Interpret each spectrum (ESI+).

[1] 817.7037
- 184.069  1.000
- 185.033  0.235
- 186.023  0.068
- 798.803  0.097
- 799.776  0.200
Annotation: Ion formula probably C47H96N2O6P+. What was isolated is the M+2 isotope of that ion. Elutes at 65.7 min.

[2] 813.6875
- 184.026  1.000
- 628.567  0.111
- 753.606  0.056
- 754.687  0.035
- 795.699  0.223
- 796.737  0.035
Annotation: Ion formula probably C47H94N2O6P+. Elutes at 66.3 min.

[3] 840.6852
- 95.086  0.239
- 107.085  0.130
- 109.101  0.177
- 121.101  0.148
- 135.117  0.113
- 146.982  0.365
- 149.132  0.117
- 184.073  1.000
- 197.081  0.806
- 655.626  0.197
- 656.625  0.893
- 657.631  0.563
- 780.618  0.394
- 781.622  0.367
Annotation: Fragments with one fitting formula: 149.132 C11H17+, 135.117 C10H15+, 121.101 C9H13+, 109.101 C8H13+, 107.085 C8H11+, 95.086 C7H11+. Elutes at 66.8 min.

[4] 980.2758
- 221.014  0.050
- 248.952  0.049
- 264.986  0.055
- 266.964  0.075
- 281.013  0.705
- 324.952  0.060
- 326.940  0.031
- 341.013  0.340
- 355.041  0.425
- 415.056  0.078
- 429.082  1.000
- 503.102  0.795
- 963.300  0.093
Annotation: Likely siloxane background ion. This scan alone may not settle the call. (p = 0.93). Elutes at 66.8 min.

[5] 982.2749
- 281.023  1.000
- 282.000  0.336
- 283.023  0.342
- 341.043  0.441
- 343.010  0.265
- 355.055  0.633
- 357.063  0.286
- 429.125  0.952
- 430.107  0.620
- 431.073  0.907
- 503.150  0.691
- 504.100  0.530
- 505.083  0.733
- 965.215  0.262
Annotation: Likely siloxane background ion. This scan alone may not settle the call. (p = 0.93). Elutes at 66.8 min.

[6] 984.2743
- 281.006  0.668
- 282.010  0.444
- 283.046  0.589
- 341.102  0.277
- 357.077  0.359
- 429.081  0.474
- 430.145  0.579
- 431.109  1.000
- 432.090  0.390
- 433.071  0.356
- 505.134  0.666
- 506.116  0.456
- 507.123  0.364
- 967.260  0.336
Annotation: Likely siloxane background ion. This scan alone may not settle the call. (p = 0.93). Elutes at 66.9 min.

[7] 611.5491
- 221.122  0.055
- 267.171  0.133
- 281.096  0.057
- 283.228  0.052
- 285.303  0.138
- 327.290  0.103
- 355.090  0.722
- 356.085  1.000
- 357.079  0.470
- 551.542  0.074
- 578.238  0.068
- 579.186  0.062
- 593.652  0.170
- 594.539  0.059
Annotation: Likely siloxane background ion. This scan alone may not settle the call. (p = 0.93). Elutes at 67.3 min.

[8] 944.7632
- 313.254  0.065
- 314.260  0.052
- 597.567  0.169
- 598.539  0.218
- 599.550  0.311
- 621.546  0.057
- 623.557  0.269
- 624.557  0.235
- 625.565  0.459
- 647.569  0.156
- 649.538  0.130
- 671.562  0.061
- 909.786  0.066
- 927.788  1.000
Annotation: Ion formula probably C61H102NO6+. This scan alone may not settle the call. (p = 0.71). Elutes at 68.0 min.
Peak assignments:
  671.562 C43H75O5+
  649.538 C40H73O6+
  624.557 C38H74NO5+
  623.557 C46H71+
  621.546 C39H73O5+
  598.539 C36H72NO5+

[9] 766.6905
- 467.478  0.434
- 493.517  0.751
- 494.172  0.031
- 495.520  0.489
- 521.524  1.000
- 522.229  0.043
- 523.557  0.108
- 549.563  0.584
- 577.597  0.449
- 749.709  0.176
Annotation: Ion formula C47H92NO6+; adduct and structure open. This scan alone may not settle the call. Elutes at 68.1 min.

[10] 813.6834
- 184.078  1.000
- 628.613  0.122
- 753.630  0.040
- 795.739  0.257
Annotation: Ion formula probably C47H94N2O6P+. This scan alone may not settle the call. Some main peaks are unassigned, so the spectrum may be mixed. Elutes at 68.1 min.

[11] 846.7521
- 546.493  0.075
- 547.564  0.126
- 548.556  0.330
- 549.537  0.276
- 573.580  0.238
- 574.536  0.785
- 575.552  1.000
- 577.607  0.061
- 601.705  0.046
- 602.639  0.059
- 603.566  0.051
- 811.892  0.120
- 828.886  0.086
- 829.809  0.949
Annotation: Ion formula probably C53H100NO6+. Elutes at 68.3 min.

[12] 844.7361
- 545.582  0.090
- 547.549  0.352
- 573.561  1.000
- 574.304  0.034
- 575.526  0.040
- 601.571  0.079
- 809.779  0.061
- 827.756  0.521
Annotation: Ion formula probably C53H98NO6+. Elutes at 68.4 min.
Peak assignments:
  575.526 C34H71O6+
  573.561 C39H73O2+

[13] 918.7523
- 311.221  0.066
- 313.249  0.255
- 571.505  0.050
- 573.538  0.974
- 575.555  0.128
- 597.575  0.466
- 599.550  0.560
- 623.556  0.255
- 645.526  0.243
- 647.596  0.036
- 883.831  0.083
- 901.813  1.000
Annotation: Ion formula probably C59H100NO6+. Likely class: Glycerolipids. (p = 0.84). Elutes at 68.4 min.
Peak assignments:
  645.526 C44H69O3+
  623.556 C46H71+
  575.555 C42H71+
  573.538 C42H69+
  311.221 C18H31O4+

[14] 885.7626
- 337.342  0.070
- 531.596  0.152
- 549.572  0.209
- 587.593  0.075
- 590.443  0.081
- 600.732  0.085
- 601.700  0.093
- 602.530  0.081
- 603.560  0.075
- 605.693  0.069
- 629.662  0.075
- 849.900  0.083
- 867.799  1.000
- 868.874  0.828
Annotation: Ion formula probably C55H101N2O6+. This ion alone may not settle the call. Elutes at 68.5 min.

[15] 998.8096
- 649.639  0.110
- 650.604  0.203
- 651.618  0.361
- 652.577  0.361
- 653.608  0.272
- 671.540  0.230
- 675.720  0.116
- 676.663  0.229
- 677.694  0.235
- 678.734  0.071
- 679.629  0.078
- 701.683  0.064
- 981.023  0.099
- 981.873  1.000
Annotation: Ion formula probably C65H106NO6+. What was isolated is the M+2 isotope of that ion. (p = 0.76). Elutes at 68.6 min.

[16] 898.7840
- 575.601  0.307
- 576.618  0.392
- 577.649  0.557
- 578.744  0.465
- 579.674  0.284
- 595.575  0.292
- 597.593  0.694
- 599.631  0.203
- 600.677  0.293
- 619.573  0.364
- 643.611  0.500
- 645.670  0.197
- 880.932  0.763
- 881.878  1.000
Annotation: Ion formula probably C57H104NO6+. Elutes at 68.6 min.

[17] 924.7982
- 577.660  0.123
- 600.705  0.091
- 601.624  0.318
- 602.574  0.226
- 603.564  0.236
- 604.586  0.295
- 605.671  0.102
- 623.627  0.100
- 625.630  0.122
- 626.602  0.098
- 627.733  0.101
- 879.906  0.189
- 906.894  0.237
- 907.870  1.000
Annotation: Ion formula probably C59H106NO6+. Elutes at 68.8 min.

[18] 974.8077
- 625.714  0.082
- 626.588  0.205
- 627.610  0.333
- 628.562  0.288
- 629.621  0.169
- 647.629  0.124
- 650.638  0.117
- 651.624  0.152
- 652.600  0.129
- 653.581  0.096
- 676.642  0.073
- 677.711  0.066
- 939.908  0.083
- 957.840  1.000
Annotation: Ion formula probably C63H106NO6+. What was isolated is the M+2 isotope of that ion. Elutes at 68.8 min.

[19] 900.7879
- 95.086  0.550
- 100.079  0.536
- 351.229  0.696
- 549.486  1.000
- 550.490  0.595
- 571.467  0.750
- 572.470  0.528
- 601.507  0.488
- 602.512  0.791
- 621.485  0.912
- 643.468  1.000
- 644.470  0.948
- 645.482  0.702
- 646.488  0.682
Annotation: Fragments with one fitting formula: 95.086 C7H11+. Elutes at 68.8 min.

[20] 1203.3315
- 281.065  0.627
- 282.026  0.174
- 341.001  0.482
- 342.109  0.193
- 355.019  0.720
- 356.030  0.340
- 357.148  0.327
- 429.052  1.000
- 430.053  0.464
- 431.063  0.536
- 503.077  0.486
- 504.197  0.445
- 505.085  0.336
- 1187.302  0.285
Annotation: Likely siloxane background ion. This scan alone may not settle the call. (p = 0.93). Elutes at 69.1 min.

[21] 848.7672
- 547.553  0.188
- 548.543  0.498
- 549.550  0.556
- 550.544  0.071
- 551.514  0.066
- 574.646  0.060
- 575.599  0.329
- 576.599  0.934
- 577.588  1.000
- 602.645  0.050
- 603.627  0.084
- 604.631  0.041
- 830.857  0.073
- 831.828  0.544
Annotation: Ion formula probably C53H102NO6+. This scan alone may not settle the call. Elutes at 69.1 min.

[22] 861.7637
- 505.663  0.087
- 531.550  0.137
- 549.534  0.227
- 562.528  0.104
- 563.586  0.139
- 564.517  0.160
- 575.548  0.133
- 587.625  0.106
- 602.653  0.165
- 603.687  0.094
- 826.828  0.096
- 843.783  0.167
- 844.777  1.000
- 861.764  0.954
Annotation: Ion formula probably C53H101N2O6+. This ion alone may not settle the call. Elutes at 69.2 min.

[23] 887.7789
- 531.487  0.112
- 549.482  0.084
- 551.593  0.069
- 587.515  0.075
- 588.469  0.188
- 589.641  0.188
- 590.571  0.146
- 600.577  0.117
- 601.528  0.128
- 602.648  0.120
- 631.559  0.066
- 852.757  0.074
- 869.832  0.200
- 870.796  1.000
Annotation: Ion formula probably C55H103N2O6+. This ion alone may not settle the call. Elutes at 69.3 min.

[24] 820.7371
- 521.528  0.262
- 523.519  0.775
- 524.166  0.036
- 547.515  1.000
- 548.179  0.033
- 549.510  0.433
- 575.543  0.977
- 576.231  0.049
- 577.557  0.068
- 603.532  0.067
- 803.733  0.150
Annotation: Ion formula C51H98NO6+; adduct and structure open. This scan alone may not settle the call. Elutes at 69.3 min.

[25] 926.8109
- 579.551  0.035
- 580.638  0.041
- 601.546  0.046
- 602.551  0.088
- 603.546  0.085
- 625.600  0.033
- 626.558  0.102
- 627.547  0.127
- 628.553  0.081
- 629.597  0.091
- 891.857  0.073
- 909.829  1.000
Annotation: Ion formula probably C57H109NNaO6+. This ion alone may not settle the call. Some main peaks are unassigned, so the spectrum may be mixed. Elutes at 69.8 min.

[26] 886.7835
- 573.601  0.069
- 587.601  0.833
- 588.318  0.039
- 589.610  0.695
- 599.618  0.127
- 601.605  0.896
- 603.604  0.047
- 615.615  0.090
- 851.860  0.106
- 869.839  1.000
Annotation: Ion formula probably C56H104NO6+. This scan alone may not settle the call. Elutes at 69.8 min.

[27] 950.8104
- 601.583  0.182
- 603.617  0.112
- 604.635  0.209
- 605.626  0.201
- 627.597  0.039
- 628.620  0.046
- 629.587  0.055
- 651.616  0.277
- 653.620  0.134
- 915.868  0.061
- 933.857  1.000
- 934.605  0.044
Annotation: Ion formula probably C61H108NO6+. This scan alone may not settle the call. Elutes at 69.9 min.

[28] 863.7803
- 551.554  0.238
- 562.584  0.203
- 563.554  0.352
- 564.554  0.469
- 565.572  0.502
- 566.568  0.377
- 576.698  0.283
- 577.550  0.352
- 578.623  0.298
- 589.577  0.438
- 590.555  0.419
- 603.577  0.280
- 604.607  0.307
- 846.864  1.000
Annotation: Ion formula probably C53H103N2O6+. This ion alone may not settle the call. Elutes at 70.0 min.

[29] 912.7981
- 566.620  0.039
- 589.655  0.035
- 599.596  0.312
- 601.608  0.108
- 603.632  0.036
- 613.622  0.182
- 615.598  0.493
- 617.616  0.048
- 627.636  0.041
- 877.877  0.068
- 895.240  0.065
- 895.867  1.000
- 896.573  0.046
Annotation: Ion formula probably C58H106NO6+. Elutes at 70.0 min.

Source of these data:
Organism: Mus musculus
Mass spectrometer: LTQ Orbitrap Velos Pro
Run details: material: lung; method: lipidomics LC-MS/MS positive mode, LTQ Orbitrap Velos Pro; time: 7 days
Study: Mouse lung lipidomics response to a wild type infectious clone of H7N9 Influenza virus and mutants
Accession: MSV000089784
